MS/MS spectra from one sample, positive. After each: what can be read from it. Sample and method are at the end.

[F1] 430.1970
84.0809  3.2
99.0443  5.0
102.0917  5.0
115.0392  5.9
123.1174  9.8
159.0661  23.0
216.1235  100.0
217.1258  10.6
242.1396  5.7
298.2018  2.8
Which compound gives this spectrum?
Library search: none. No formula scored well. By mass alone: 123.1174 C9H15+, 115.0392 C5H7O3+. Eluted at 207 s.

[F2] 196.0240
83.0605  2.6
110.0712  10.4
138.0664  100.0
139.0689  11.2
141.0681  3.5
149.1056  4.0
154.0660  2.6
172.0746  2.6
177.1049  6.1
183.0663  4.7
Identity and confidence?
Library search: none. No formula scored well. Eluted at 208 s.

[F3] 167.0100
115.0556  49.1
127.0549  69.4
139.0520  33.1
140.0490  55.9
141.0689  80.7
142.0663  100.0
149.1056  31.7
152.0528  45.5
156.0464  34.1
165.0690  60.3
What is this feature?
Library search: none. No formula scored well. Eluted at 208 s.

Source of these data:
Species: Lecanicillium psalliotae
MS platform: Xevo TQ MS
Medium: coffee
Strain: H35
Data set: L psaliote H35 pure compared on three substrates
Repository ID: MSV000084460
